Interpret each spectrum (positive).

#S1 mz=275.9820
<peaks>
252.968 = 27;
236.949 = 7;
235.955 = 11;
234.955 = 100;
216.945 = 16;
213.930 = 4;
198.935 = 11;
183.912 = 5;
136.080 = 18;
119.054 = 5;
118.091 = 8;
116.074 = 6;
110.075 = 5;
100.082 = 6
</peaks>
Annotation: Reads as inorganic or metal-containing ion. tR 112 s.

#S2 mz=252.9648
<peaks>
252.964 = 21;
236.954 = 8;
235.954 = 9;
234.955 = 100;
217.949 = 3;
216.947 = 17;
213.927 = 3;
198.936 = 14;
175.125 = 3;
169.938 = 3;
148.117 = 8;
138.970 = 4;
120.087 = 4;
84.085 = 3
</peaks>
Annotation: Reads as inorganic or metal-containing ion. tR 113 s.

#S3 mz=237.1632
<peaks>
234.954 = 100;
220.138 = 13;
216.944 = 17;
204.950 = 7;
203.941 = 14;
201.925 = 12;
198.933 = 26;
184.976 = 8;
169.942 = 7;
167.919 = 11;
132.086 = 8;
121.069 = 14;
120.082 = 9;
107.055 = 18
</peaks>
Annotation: Losses from the precursor: NH3 to 220.138. Low-mass fragments fit 120.082 C8H10N+. tR 116 s.

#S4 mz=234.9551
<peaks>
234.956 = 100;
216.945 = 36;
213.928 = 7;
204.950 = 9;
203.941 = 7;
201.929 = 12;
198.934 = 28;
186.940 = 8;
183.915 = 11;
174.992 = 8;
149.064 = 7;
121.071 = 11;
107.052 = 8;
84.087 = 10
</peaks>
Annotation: Reads as inorganic or metal-containing ion. tR 120 s.

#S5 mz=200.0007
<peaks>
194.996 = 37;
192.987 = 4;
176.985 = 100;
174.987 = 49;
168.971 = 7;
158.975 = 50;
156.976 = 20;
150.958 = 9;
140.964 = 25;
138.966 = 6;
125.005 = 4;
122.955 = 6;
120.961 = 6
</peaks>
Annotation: Reads as inorganic or metal-containing ion. tR 121 s.

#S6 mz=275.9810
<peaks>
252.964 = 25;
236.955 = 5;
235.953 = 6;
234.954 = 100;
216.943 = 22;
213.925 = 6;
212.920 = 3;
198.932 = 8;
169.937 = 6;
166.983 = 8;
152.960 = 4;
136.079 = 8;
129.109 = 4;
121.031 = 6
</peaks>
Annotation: Reads as inorganic or metal-containing ion. tR 125 s.

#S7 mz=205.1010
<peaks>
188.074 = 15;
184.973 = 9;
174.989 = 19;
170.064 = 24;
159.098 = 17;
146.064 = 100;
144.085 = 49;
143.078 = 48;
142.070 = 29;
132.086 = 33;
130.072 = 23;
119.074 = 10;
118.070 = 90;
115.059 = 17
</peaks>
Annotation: C11H13N2O2+; most likely C11H12N2O2 as [M+H]+. No structure assigned. Much of the strong signal is not assigned to this ion. tR 126 s.

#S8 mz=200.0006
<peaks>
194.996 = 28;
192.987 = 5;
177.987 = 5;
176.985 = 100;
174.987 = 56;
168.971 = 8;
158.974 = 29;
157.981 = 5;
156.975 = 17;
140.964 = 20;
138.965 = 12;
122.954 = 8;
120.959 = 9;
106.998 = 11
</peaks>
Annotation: Reads as inorganic or metal-containing ion. tR 129 s.

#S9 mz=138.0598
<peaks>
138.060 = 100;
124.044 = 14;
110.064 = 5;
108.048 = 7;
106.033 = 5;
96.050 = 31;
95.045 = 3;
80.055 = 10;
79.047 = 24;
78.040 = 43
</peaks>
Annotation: Losses from the precursor: CO to 110.064, CH2O to 108.048, CH4O to 106.033, C2H2O to 96.050. tR 130 s.

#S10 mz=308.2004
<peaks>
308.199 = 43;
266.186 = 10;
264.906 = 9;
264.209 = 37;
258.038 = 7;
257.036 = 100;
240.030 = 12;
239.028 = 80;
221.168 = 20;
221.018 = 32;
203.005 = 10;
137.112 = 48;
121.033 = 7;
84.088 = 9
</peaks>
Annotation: Tentative composition C16H26N3O3+. A better scan would help confirm this. Much of the strong signal is not assigned to this ion. tR 133 s.

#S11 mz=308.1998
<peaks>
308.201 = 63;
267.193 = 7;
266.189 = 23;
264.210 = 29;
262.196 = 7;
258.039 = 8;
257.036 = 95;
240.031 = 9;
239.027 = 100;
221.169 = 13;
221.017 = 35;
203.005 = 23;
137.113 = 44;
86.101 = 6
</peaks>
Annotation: Tentative composition C16H26N3O3+. A better scan would help confirm this. Much of the strong signal is not assigned to this ion. tR 136 s.

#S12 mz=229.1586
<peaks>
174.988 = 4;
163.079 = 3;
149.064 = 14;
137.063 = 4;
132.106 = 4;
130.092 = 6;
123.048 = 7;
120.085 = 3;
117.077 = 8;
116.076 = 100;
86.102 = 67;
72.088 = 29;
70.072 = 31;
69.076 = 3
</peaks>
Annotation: Tentative composition C16H21O+. May be an in-source fragment. Much of the strong signal is not assigned to this ion. tR 142 s.

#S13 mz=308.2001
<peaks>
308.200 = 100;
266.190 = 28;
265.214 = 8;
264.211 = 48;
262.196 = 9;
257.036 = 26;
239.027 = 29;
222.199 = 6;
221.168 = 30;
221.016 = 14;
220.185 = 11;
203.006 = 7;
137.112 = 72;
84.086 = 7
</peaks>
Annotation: Tentative composition C16H26N3O3+. A better scan would help confirm this. tR 145 s.

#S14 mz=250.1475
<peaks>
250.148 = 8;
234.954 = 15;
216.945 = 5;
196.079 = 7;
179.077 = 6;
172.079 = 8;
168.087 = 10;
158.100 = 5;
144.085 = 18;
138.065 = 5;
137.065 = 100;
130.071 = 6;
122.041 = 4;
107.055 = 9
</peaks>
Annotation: Formula candidates: C11H24NO3S+ 0.24. tR 146 s.

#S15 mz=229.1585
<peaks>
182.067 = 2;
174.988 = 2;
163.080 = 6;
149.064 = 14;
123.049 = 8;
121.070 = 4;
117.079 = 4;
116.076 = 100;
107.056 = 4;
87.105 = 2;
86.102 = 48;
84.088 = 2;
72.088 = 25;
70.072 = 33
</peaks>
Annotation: Tentative composition C16H21O+. May be an in-source fragment. Much of the strong signal is not assigned to this ion. tR 148 s.

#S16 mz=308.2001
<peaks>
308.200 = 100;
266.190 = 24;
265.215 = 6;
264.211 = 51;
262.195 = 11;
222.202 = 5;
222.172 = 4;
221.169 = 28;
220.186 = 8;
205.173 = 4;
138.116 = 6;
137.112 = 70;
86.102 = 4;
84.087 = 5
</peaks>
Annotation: Tentative composition C16H26N3O3+. A better scan would help confirm this. tR 150 s.

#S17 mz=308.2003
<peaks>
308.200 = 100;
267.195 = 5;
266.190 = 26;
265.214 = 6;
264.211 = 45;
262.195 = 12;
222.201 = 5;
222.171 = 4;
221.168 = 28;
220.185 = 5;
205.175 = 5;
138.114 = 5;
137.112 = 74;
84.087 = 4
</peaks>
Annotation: Tentative composition C16H26N3O3+. A better scan would help confirm this. tR 152 s.

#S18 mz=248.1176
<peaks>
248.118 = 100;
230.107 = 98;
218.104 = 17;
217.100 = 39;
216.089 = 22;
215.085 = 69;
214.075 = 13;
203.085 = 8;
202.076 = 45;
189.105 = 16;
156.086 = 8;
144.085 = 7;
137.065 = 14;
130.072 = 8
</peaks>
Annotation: Losses from the precursor: H2O to 230.107, C2H6O to 202.076. tR 154 s.

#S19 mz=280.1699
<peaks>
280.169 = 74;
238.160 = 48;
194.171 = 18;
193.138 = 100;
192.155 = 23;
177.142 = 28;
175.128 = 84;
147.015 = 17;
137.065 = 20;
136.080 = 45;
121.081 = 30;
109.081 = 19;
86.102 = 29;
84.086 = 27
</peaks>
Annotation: Losses from the precursor: C2H2O to 238.160, C3H2O3 to 194.171. Formula candidates: C11H26N3O3S+ 0.45. tR 154 s.

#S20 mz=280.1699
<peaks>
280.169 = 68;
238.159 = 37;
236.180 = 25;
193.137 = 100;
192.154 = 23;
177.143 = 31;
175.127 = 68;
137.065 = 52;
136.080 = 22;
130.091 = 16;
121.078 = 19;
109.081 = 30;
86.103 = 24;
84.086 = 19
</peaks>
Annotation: Losses from the precursor: C2H2O to 238.159, CO2 to 236.180. Formula candidates: C11H26N3O3S+ 0.13. tR 155 s.

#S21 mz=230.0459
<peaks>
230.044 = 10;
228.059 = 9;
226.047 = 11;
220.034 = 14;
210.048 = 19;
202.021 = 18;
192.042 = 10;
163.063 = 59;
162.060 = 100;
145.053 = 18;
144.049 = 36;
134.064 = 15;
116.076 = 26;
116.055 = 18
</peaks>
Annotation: Tentative composition C7H13NNaO4S+. This ion alone may not settle the call. tR 158 s.

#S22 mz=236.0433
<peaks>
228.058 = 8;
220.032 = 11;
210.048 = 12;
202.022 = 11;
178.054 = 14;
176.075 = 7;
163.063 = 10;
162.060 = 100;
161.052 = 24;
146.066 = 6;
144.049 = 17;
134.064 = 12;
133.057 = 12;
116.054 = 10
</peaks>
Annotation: Formula candidates: C8H14NO3S2+ 0.19. tR 160 s.

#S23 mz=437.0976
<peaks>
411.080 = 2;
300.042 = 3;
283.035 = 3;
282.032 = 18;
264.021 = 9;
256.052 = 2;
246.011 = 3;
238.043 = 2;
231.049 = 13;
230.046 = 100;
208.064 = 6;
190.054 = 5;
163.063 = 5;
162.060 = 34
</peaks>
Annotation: Tentative composition C20H18N2NaO8+. tR 161 s.
Annotated peaks: 230.046 C12H8NO4+

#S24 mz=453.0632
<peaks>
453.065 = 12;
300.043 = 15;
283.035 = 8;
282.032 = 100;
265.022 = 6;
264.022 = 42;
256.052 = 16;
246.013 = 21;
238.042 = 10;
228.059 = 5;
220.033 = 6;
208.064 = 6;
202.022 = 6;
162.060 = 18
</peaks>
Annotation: Formula candidates: C18H17N2O10S+ 0.15. tR 162 s.

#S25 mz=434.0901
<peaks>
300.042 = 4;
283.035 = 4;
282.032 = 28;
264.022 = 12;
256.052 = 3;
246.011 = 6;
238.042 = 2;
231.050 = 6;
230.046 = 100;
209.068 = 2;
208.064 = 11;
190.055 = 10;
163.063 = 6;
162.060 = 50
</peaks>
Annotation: Formula candidates: C15H20N3O10S+ 0.10. tR 162 s.

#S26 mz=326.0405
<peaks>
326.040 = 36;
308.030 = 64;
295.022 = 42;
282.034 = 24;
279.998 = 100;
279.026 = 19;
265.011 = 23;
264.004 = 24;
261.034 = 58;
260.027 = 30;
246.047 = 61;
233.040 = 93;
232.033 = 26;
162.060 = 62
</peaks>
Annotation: Likely Urothion, CSc1c(C(O)CO)sc2nc3nc(N)[nH]c(=O)c3nc12 (C11H11N5O3S2, [M+H]+). tR 164 s.
Structure candidates for C11H11N5O3S2 [M+H]+, most likely first: Urothion, CSc1c(C(O)CO)sc2nc3nc(N)[nH]c(=O)c3nc12, p=0.80; not listed, p=0.20
Annotated peaks: 326.040 C11H12N5O3S2+ (precursor); 308.030 C11H10N5O2S2+ loss of H2O; 279.998 C9H6N5O2S2+ loss of C2H6O

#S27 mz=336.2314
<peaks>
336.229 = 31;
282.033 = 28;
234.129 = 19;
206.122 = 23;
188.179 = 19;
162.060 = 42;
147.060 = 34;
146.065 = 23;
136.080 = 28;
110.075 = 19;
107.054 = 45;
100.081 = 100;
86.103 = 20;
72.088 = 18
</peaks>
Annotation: Tentative composition C18H30N3O3+. A better scan would help confirm this. Much of the strong signal is not assigned to this ion. tR 168 s.

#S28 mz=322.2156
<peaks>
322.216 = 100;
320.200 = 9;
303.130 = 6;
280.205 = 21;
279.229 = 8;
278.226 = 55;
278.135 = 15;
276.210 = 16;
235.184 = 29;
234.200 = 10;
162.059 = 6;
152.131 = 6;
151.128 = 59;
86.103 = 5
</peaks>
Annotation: Losses from the precursor: C2H2O to 280.205, CO2 to 278.226, CH2O2 to 276.210. tR 170 s.

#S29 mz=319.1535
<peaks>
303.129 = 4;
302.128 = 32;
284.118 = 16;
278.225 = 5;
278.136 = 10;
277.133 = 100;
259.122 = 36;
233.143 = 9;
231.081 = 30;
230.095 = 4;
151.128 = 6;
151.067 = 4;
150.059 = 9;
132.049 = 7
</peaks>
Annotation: Tentative composition C14H19N6O3+. A better scan would help confirm this. tR 171 s.
Annotated peaks: 302.128 C14H16N5O3+ loss of NH3; 284.118 C14H14N5O2+ loss of H2O + NH3; 277.133 C13H17N4O3+ loss of CH2N2; 259.122 C13H15N4O2+ loss of CH4N2O; 230.095 C12H12N3O2+ loss of C2H7N3O

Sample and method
Organism: Mus musculus
Mass spectrometer: impact
Extract: 50% methanol
Latitude and longitude as deposited: 32.84 N, 117.26 W
Infection phase: post
Method: LC-MS C18 positive ESI, maXis Impact
Material: feces
Time: day 10 post-infection
Treatment: Trypanosoma cruzi infection (CL+Luc)
Health: Chagas disease (infected)
